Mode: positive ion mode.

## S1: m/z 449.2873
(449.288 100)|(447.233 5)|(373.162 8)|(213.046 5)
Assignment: Ion formula C24H42NaO6+; adduct and structure open. This scan alone may not settle the call. Observed at 331 s.

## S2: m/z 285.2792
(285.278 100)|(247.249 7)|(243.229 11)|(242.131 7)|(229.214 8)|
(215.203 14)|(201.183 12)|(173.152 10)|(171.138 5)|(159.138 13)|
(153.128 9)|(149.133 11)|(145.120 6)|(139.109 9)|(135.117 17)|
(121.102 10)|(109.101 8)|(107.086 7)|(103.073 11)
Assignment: Ion formula C18H37O2+; adduct and structure open. This scan alone may not settle the call. Observed at 582 s.

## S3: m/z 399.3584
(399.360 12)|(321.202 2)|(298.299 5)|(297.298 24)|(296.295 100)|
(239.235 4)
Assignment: Likely pendecamaine, CCCCCCCCCCCCCCCC(=O)NCCC[N+](C)(C)CC(=O)[O-] or a close isomer (C23H46N2O3, [M+H]+). Class: Carboxylic acids and derivatives. Observed at 298 s.
Structure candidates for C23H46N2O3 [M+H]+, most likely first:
pendecamaine, CCCCCCCCCCCCCCCC(=O)NCCC[N+](C)(C)CC(=O)[O-], p=0.80
not listed, p=0.20
Peaks:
399.360: C23H47N2O3+ (precursor)
296.295: C19H38NO+ loss of C4H9NO2

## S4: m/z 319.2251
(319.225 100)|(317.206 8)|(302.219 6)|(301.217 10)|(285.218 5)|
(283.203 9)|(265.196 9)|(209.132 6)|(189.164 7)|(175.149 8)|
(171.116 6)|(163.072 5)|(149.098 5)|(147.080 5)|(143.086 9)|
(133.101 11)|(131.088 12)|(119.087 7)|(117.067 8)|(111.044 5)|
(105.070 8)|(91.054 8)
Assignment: Tentative composition C20H31O3+. Observed at 379 s.

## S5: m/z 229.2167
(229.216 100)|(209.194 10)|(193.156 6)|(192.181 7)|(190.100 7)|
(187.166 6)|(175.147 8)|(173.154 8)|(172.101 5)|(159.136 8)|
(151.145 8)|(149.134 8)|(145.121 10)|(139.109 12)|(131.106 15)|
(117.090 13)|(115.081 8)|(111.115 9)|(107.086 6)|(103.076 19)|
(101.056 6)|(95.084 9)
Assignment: Ion C14H29O2+, likely [M+H]+ of C14H28O2; structure open. Observed at 450 s.

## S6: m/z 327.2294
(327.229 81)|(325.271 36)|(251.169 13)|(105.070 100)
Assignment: Tentative composition C20H32NaO2+. This scan alone may not settle the call. Observed at 482 s.
Structure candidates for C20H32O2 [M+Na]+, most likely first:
Methandriol, CC12CCC(O)CC1=CCC1C2CCC2(C)C1CCC2(C)O, p=0.12
not listed, p=0.88
Peaks:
327.229: C20H32NaO2+ (precursor)
105.070: C8H9+

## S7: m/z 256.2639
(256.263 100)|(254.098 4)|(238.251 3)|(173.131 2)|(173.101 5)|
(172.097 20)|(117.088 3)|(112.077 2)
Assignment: Tentative composition C16H34NO+. Observed at 546 s.

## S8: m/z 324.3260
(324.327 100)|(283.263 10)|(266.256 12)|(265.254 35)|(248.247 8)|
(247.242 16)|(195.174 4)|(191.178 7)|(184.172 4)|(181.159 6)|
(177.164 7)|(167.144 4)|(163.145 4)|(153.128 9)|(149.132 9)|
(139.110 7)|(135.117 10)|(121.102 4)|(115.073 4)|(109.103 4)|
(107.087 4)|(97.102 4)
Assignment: Tentative composition C21H42NO+. This scan alone may not settle the call. Observed at 531 s.
Peaks:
324.327: C21H42NO+ (precursor)
265.254: C18H33O+ loss of C3H9N
247.242: C18H31+ loss of C3H11NO
195.174: C13H23O+ loss of C8H19N
181.159: C12H21O+ loss of C9H21N
177.164: C13H21+ loss of C8H21NO
167.144: C11H19O+ loss of C10H23N
153.128: C10H17O+ loss of C11H25N
149.132: C11H17+ loss of C10H25NO
135.117: C10H15+ loss of C11H27NO
121.102: C9H13+
97.102: C7H13+

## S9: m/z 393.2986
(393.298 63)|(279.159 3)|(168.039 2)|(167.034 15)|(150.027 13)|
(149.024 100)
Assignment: Ion C22H42NaO4+, likely [M+Na]+ of C22H42O4; structure open. Observed at 597 s.

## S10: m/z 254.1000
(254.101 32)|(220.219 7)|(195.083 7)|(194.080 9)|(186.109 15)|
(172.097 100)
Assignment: Ion C10H17NNaO5+, likely [M+Na]+ of C10H17NO5; structure open. Class: Carboxylic acids and derivatives. Observed at 549 s.
Structure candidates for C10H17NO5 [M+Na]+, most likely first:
2-[acetyl(2-acetyloxyethyl)amino]ethyl acetate, CC(=O)OCCN(CCOC(C)=O)C(C)=O, p=0.48
not listed, p=0.52
Peaks:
254.101: C10H17NNaO5+ (precursor)
194.080: C10H12NO3+ loss of H5NaO2
172.097: C8H14NO3+ loss of C2H3NaO2

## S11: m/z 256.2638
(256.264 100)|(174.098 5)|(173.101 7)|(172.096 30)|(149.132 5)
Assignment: Tentative composition C16H34NO+. This scan alone may not settle the call. Observed at 462 s.

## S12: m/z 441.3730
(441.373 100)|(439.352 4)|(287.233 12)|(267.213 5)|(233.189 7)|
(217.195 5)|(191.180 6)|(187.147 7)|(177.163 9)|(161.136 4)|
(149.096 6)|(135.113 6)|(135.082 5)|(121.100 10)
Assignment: Ion formula C30H49O2+; adduct and structure open. This scan alone may not settle the call. Observed at 565 s.

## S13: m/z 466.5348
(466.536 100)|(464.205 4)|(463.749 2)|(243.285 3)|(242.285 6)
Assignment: Ion formula C32H68N+; adduct and structure open. Observed at 612 s.

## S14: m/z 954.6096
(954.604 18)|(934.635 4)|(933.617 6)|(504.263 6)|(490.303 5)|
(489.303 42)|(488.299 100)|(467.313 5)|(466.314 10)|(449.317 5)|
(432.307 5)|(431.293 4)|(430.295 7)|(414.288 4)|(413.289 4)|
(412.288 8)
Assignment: Ion formula C52H86N2NaO12+; adduct and structure open. The selected precursor is its M+1 isotope peak. Observed at 182 s.

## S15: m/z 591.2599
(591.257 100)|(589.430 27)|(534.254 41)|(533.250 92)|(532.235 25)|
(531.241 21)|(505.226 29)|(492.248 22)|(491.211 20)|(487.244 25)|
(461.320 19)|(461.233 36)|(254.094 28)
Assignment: Tentative composition C32H40NaO9+. This scan alone may not settle the call. Observed at 511 s.
Peaks:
591.257: C32H40NaO9+ (precursor)
531.241: C32H35O7+ loss of H5NaO2
487.244: C29H36NaO5+ loss of C3H4O4
461.233: C29H33O5+ loss of C3H7NaO4
254.094: C16H14O3+•

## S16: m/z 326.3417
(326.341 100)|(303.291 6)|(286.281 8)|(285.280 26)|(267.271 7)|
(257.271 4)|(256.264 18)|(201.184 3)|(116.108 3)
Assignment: Ion formula C21H44NO+; adduct and structure open. This scan alone may not settle the call. Observed at 579 s.

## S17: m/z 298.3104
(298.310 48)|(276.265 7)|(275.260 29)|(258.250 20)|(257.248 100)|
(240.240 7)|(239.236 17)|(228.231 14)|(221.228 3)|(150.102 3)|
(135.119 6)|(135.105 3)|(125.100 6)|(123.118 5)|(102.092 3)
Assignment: Tentative composition C19H40NO+. Some main peaks are unassigned, so the spectrum may be mixed. Observed at 518 s.

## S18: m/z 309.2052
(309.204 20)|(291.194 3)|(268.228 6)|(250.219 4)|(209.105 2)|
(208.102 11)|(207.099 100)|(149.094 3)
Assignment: Ion C16H30NaO4+, likely [M+Na]+ of C16H30O4; structure open. Observed at 300 s.
Peaks:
309.204: C16H30NaO4+ (precursor)
207.099: C10H16NaO3+ loss of C6H14O

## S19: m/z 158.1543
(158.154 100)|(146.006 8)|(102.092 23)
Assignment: Ion C9H20NO+, likely [M+H]+ of C9H19NO; structure open. This scan alone may not settle the call. Observed at 197 s.
Peaks:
158.154: C9H20NO+ (precursor)
102.092: C5H12NO+ loss of C4H8

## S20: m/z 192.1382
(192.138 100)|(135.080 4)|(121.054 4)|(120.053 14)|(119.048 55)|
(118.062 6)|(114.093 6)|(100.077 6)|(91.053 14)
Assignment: Ion formula C12H18NO+; adduct and structure open. This scan alone may not settle the call. Observed at 193 s.

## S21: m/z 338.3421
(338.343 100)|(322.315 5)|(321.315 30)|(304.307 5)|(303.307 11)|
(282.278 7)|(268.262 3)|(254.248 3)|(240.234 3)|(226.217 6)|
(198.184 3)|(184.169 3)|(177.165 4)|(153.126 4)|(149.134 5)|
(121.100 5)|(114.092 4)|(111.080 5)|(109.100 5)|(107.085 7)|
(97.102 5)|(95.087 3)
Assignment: Likely the lipid FA 22:1 amide (C22H43NO, [M+H]+). Observed at 603 s.
Peaks:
338.343: C22H44NO+ (precursor)
321.315: C22H41O+ loss of NH3
282.278: C18H36NO+ loss of C4H8
268.262: C17H34NO+ loss of C5H10
254.248: C16H32NO+ loss of C6H12
226.217: C14H28NO+ loss of C8H16
198.184: C12H24NO+ loss of C10H20
184.169: C11H22NO+ loss of C11H22
177.165: C13H21+ loss of C9H23NO
114.092: C6H12NO+
111.080: C7H11O+
109.100: C8H13+
107.085: C8H11+
97.102: C7H13+
95.087: C7H11+

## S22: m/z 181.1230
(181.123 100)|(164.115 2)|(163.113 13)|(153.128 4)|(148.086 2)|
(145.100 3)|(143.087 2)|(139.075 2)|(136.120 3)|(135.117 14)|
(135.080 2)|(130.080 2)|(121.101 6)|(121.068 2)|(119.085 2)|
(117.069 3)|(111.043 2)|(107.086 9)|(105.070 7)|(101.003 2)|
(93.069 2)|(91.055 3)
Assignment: Likely Dihydroactinidiolide, CC1(C)CCCC2(C)OC(=O)C=C12 (C11H16O2, [M+H]+). Observed at 194 s.
Structure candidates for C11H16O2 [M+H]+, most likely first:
Dihydroactinidiolide, CC1(C)CCCC2(C)OC(=O)C=C12, p=0.74
3,6,6-trimethyl-4,5,7,7a-tetrahydro-1-benzofuran-2-one, CC1=C2CCC(C)(C)CC2OC1=O, p=0.06
3,4-dimethyl-1-oxaspiro[4.5]dec-3-en-2-one, CC1=C(C)C2(CCCCC2)OC1=O, p=0.05
not listed, p=0.15
Peaks:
181.123: C11H17O2+ (precursor)
163.113: C11H15O+ loss of H2O
153.128: C10H17O+ loss of CO
145.100: C11H13+ loss of 2 H2O
139.075: C8H11O2+ loss of C3H6
135.117: C10H15+ loss of CH2O2
135.080: C9H11O+ loss of C2H6O
121.101: C9H13+ loss of C2H4O2
119.085: C9H11+ loss of C2H6O2
117.069: C9H9+ loss of C2H8O2
107.086: C8H11+ loss of C3H6O2
105.070: C8H9+ loss of C3H8O2
93.069: C7H9+ loss of C4H8O2
91.055: C7H7+ loss of C4H10O2

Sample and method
Source: Cyanobacteria
Mass spectrometer: maXis
Title: Cyanobacteria Plate 32 33 34
Keywords: cyanobacterial extracts
